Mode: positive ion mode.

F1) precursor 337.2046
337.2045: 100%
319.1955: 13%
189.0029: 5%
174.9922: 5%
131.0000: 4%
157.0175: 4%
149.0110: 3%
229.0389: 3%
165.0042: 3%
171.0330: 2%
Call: Best ion formula, uncertain: C19H30ClN2O+. This scan alone may not settle the call. Eluted at 8.0 min.

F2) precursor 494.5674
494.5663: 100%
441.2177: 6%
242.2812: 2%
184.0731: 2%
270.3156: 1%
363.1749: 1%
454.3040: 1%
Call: Best ion formula, uncertain: C34H72N+. This scan alone may not settle the call. Eluted at 8.3 min.

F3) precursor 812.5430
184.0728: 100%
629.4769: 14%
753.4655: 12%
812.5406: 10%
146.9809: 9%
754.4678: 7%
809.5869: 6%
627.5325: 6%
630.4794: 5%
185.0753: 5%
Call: Best ion formula, uncertain: C44H79NO10P+. This scan alone may not settle the call. Confidence 0.90. Eluted at 8.5 min.
Annotated peaks: 184.0728 C5H15NO4P+; 627.5325 C41H71O4+; 629.4769 C39H65O6+; 812.5406 C44H79NO10P+ precursor

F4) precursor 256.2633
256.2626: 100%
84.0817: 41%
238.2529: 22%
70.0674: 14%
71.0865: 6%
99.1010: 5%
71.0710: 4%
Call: The ion is C16H34NO+. This scan alone may not settle the call. Eluted at 8.7 min.

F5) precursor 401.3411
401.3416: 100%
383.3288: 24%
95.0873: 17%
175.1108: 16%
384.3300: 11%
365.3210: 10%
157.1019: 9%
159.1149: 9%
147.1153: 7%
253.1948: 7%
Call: The ion is C27H45O2+. Eluted at 8.9 min.

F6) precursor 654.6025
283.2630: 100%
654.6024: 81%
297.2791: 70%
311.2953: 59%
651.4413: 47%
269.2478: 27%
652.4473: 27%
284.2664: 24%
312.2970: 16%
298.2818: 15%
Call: Best ion formula, uncertain: C40H80NO5+. Eluted at 9.0 min.

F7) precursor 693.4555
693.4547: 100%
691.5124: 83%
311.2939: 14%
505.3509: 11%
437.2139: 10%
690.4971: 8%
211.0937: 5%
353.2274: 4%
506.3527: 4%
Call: Best ion formula, uncertain: C37H66NaO10+. This scan alone may not settle the call. Eluted at 9.0 min.

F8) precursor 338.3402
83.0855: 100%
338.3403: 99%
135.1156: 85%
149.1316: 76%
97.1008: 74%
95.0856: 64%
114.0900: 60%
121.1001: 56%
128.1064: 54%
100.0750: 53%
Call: Ion C22H44NO+, likely [M+H]+ of C22H43NO; structure open. Confidence 0.96. Eluted at 9.2 min.
Annotated peaks: 83.0855 C6H11+; 95.0856 C7H11+; 97.1008 C7H13+; 100.0750 C5H10NO+; 121.1001 C9H13+; 128.1064 C7H14NO+; 135.1156 C10H15+; 149.1316 C11H17+; 338.3403 C22H44NO+ precursor

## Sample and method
Sample origin: Mus musculus
Instrument: impact
Preparation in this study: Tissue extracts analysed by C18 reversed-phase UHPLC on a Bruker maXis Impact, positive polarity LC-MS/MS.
Method: C18 RP-UHPLC positive maXis Impact
Treatment: GBS colonization
Material: cervix
